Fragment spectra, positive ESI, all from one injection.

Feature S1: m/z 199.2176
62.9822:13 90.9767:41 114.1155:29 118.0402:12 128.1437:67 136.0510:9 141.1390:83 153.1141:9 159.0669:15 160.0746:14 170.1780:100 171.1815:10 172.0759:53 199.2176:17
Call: Small ions: 141.1390 C8H17N2+, 128.1437 C8H18N+. Formula candidates: C12H27N2+, score 0.17. It comes off at 7.2 min.

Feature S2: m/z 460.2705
59.9425:4 70.9525:5 107.9671:6 119.0859:100[C9H11+] 120.0894:9 129.0551:4[C6H9O3+] 135.0807:26[C9H11O+] 137.1388:5 158.9644:6 184.8897:11 191.8384:5 207.7921:4 363.0946:5 416.8496:5
Call: Best ion formula, uncertain: C26H38NO6+. A better scan would help confirm this. Confidence 0.70. It comes off at 6.8 min.

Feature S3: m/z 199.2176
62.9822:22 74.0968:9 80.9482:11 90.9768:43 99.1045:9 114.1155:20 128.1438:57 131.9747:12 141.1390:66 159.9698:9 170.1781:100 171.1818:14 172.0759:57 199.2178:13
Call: Small ions: 141.1390 C8H17N2+, 128.1438 C8H18N+, 74.0968 C4H12N+. Formula candidates: C12H27N2+, score 0.15. It comes off at 6.8 min.

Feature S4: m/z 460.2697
90.9768:5 107.0859:5[C8H11+] 119.0858:100[C9H11+] 120.0894:10 135.0808:27[C9H11O+] 184.8893:5 346.7890:5 415.2137:4[C24H31O6+ (loss of C2H7N)]
Call: Best ion formula, uncertain: C26H38NO6+. A better scan would help confirm this. Confidence 0.70. It comes off at 7.2 min.

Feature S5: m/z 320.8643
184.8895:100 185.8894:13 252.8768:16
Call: Reads as inorganic or metal-containing ion. Confidence 0.80. It comes off at 7.1 min.

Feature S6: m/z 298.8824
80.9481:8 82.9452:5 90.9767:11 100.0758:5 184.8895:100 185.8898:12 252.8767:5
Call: Reads as inorganic or metal-containing ion. Confidence 0.80. It comes off at 7.1 min.

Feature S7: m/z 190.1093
58.0657:59[C3H8N+] 109.0763:67[C6H9N2+ (loss of C3H3N3)] 110.0717:70[C5H8N3+ (loss of C4H4N2)] 111.0919:40 112.0874:54[C5H10N3+ (loss of C4H2N2)] 119.0495:68 124.0873:39[C6H10N3+ (loss of C3H2N2)] 133.0651:65 135.0445:95 135.1173:100 136.0875:42[C7H10N3+ (loss of C2H2N2)] 149.0824:60[C7H9N4+ (loss of C2H3N)] 150.1028:62[C8H12N3+ (loss of CN2)] 151.0983:96[C7H11N4+ (loss of C2HN)]
Call: The ion is C9H12N5+. A better scan would help confirm this. Confidence 0.97. It comes off at 7.2 min.

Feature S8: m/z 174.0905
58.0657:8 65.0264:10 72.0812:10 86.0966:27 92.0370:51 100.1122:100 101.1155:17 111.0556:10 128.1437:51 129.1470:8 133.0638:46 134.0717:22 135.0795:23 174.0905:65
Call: Small ions: 134.0717 C7H8N3+, 100.1122 C6H14N+, 86.0966 C5H12N+, 72.0812 C4H10N+, 58.0657 C3H8N+. Often a marker: 86.0966 (leucine or isoleucine immonium); isomers are possible. It comes off at 7.2 min.

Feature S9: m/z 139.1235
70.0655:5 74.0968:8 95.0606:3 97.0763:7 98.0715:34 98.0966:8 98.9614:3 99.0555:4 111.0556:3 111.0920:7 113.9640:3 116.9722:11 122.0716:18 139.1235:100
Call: Best ion formula, uncertain: C8H15N2+. The call may need more than this one scan. It comes off at 7.0 min.

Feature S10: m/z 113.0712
54.0344:6[C3H4N+ (loss of C2H5NO)] 56.0501:10[C3H6N+ (loss of C2H3NO)] 58.0657:12[C3H8N+ (loss of C2HNO)] 68.0499:7[C4H6N+ (loss of CH3NO)] 69.0452:42[C3H5N2+ (loss of C2H4O)] 70.0656:54[C4H8N+ (loss of HNCO)] 71.0608:27[C3H7N2+ (loss of C2H2O)] 72.0812:22 83.0606:17[C4H7N2+ (loss of CH2O)] 85.0762:13[C4H9N2+ (loss of CO)] 95.0605:25[C5H7N2+ (loss of H2O)] 96.0809:37 97.0762:18 113.0712:100[C5H9N2O+ (precursor)]
Call: Likely formula C5H8N2O ([M+H]+, ion C5H9N2O+). Confidence 0.82. It comes off at 7.2 min.
Candidates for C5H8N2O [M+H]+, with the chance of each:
23% OCCn1ccnc1
77% other

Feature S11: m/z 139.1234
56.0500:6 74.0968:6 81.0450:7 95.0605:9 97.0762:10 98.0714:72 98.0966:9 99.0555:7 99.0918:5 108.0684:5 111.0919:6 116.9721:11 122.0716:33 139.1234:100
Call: Best ion formula, uncertain: C8H15N2+. The call may need more than this one scan. Some main peaks are unassigned, so the spectrum may be mixed. It comes off at 7.2 min.

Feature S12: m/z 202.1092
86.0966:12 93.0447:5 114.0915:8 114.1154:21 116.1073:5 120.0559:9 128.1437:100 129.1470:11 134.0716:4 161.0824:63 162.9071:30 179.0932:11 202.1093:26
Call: The ion is C10H12N5+. A better scan would help confirm this. Some main peaks are unassigned, so the spectrum may be mixed. It comes off at 7.2 min.

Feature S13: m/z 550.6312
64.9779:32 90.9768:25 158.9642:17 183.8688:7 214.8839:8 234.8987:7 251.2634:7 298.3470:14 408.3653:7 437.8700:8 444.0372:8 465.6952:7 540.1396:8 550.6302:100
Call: Reads as inorganic or metal-containing ion. Confidence 0.65. It comes off at 6.7 min.

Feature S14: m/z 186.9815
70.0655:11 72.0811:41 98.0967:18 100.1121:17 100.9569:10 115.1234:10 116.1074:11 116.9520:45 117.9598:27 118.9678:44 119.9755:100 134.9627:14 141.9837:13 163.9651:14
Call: Reads as inorganic or metal-containing ion. A better scan would help confirm this. Confidence 0.78. It comes off at 6.9 min.

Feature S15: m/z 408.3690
57.0705:9[C4H9+] 80.9481:5 89.0599:100 90.9767:18 107.0704:9[C4H11O3+] 133.0864:63 134.9919:5 139.1122:5[C9H15O+] 163.8873:6 177.1125:6 195.1234:92[C8H19O5+] 196.1267:10 354.7301:6 391.3455:6
Call: Likely formula C22H46O5 ([M+NH4]+, ion C22H50NO5+). Class: Organooxygen compounds. Confidence 0.82. It comes off at 6.8 min.
Candidates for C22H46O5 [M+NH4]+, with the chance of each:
30% 2-[2-[2-(2-tetradecoxyethoxy)ethoxy]ethoxy]ethanol, CCCCCCCCCCCCCCOCCOCCOCCOCCO
3% CCCCCCCCCCCCC(C)OCCOCCOCCOCCO (in silico)
67% other

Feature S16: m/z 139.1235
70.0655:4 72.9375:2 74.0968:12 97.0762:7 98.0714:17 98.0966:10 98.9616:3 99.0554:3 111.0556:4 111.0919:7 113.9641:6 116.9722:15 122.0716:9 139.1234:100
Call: The ion is C8H15N2+. A better scan would help confirm this. It comes off at 6.9 min.

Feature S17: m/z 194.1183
58.0657:19[C3H8N+] 60.0449:7[C2H6NO+] 89.0599:23 93.0701:8[C7H9+] 107.0858:6[C8H11+ (loss of C3H5NO2)] 111.0919:6 133.0863:6 135.0445:55[C8H7O2+ (loss of C3H9N)] 135.1172:54[C10H15+ (loss of CHNO2)] 136.0874:6 136.1207:9 151.0980:6 153.1139:6 194.1183:100[C11H16NO2+ (precursor)]
Call: Best ion formula, uncertain: C11H16NO2+. A better scan would help confirm this. Confidence 0.78. It comes off at 7.1 min.
Candidates, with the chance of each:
24% (3-carboxyphenyl)methyl-trimethylazanium, C[N+](C)(C)Cc1cccc(C(=O)O)c1 as [M]+
13% (4-carboxyphenyl)methyl-trimethylazanium, C[N+](C)(C)Cc1ccc(C(=O)O)cc1 as [M]+
5% 1,3-Benzodioxolylbutanamine, CCC(N)Cc1ccc2c(c1)OCO2 as [M+H]+
58% other

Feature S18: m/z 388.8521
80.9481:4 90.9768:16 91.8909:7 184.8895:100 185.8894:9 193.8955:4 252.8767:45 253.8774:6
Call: Reads as inorganic or metal-containing ion. Confidence 0.80. It comes off at 6.8 min.

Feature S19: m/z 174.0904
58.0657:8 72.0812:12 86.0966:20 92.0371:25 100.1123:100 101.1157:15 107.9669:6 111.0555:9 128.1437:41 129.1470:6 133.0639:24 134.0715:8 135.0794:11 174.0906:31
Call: Small ions: 134.0715 C7H8N3+, 100.1123 C6H14N+, 86.0966 C5H12N+, 72.0812 C4H10N+, 58.0657 C3H8N+. Often a marker: 86.0966 (leucine or isoleucine immonium); isomers are possible. It comes off at 7.0 min.

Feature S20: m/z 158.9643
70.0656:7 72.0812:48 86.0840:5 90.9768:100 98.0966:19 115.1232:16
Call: Not annotated. It comes off at 6.8 min.

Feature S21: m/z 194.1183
58.0657:16[C3H8N+] 60.0449:8[C2H6NO+] 89.0599:20 93.0699:5[C7H9+] 107.0860:4[C8H11+ (loss of C3H5NO2)] 111.0919:4 112.0873:3 133.0861:4 135.0445:46[C8H7O2+ (loss of C3H9N)] 135.1172:53[C10H15+ (loss of CHNO2)] 136.0478:4 136.1207:7 149.9619:4 194.1183:100[C11H16NO2+ (precursor)]
Call: Best ion formula, uncertain: C11H16NO2+. Confidence 0.80. It comes off at 6.9 min.
Candidates, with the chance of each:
30% (3-carboxyphenyl)methyl-trimethylazanium, C[N+](C)(C)Cc1cccc(C(=O)O)c1 as [M]+
17% (4-carboxyphenyl)methyl-trimethylazanium, C[N+](C)(C)Cc1ccc(C(=O)O)cc1 as [M]+
7% 1,3-Benzodioxolylbutanamine, CCC(N)Cc1ccc2c(c1)OCO2 as [M+H]+
46% other

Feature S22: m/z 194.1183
58.0656:21[C3H8N+] 60.0449:6[C2H6NO+] 89.0599:19 93.0701:7[C7H9+] 107.0857:4[C8H11+ (loss of C3H5NO2)] 113.9640:3 126.9722:6 133.0862:4 135.0444:60[C8H7O2+ (loss of C3H9N)] 135.1171:39[C10H15+ (loss of CHNO2)] 136.0478:4 149.9612:3 172.9780:4 194.1181:100[C11H16NO2+ (precursor)]
Call: Best ion formula, uncertain: C11H16NO2+. Confidence 0.80. It comes off at 6.7 min.
Candidates, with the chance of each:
30% (3-carboxyphenyl)methyl-trimethylazanium, C[N+](C)(C)Cc1cccc(C(=O)O)c1 as [M]+
17% (4-carboxyphenyl)methyl-trimethylazanium, C[N+](C)(C)Cc1ccc(C(=O)O)cc1 as [M]+
7% 1,3-Benzodioxolylbutanamine, CCC(N)Cc1ccc2c(c1)OCO2 as [M+H]+
46% other

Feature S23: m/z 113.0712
56.0501:7[C3H6N+ (loss of C2H3NO)] 58.0656:13[C3H8N+ (loss of C2HNO)] 68.0499:4[C4H6N+ (loss of CH3NO)] 69.0451:39[C3H5N2+ (loss of C2H4O)] 70.0655:39[C4H8N+ (loss of HNCO)] 71.0608:18[C3H7N2+ (loss of C2H2O)] 72.0811:22 83.0606:10[C4H7N2+ (loss of CH2O)] 85.0762:9[C4H9N2+ (loss of CO)] 86.0603:4[C4H8NO+ (loss of HCN)] 95.0605:23[C5H7N2+ (loss of H2O)] 96.0809:38 97.0762:11 113.0712:100[C5H9N2O+ (precursor)]
Call: Likely formula C5H8N2O ([M+H]+, ion C5H9N2O+). Confidence 0.82. It comes off at 7.1 min.
Candidates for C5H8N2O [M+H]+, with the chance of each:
23% OCCn1ccnc1
77% other

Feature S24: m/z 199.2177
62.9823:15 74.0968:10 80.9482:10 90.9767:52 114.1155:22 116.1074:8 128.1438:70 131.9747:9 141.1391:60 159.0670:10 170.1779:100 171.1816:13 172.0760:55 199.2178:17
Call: Small ions: 141.1391 C8H17N2+, 128.1438 C8H18N+, 74.0968 C4H12N+. Formula candidates: C12H27N2+, score 0.17. It comes off at 7.0 min.

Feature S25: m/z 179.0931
58.0657:9[C3H8N+] 95.0606:24[C5H7N2+ (loss of C3H4N2O)] 96.0558:8[C4H6N3+ (loss of C4H5NO)] 97.0762:15[C5H9N2+ (loss of C3H2N2O)] 110.0715:13[C5H8N3+ (loss of C3H3NO)] 111.9687:22 116.9723:18 119.0496:11 136.0875:18[C7H10N3+ (loss of HNCO)] 137.0826:100[C6H9N4+ (loss of C2H2O)] 138.1030:11 139.0984:21 139.9884:8 179.0933:16[C8H11N4O+ (precursor)]
Call: Likely formula C8H10N4O ([M+H]+, ion C8H11N4O+). Confidence 0.81. It comes off at 7.1 min.

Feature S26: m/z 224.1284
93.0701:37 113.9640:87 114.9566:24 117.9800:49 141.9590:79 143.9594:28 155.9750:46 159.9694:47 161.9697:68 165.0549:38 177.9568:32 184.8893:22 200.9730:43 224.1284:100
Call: The ion is C12H18NO3+. A better scan would help confirm this. Some main peaks are unassigned, so the spectrum may be mixed. It comes off at 6.9 min.

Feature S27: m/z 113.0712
58.0657:13[C3H8N+ (loss of C2HNO)] 68.0499:4[C4H6N+ (loss of CH3NO)] 69.0452:50[C3H5N2+ (loss of C2H4O)] 70.0655:38[C4H8N+ (loss of HNCO)] 71.0608:12[C3H7N2+ (loss of C2H2O)] 72.0812:24 83.0606:8[C4H7N2+ (loss of CH2O)] 85.0763:6[C4H9N2+ (loss of CO)] 86.0603:6[C4H8NO+ (loss of HCN)] 89.0023:4 95.0605:21[C5H7N2+ (loss of H2O)] 96.0809:36 97.0762:7 113.0712:100[C5H9N2O+ (precursor)]
Call: Likely formula C5H8N2O ([M+H]+, ion C5H9N2O+). Confidence 0.82. It comes off at 6.9 min.
Candidates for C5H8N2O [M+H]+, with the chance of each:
23% OCCn1ccnc1
77% other

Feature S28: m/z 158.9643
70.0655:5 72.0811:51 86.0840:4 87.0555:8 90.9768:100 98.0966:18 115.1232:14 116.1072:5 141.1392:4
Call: Unknown. It comes off at 7.0 min.

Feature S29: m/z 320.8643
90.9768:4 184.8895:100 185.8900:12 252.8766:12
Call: Reads as inorganic or metal-containing ion. Confidence 0.80. It comes off at 6.9 min.

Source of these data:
Species: Homo sapiens
Instrument: Q Exactive
Sample metadata: material: serum
Dataset: U19 T1000 Serum Untargeted Metabolomics
Keywords: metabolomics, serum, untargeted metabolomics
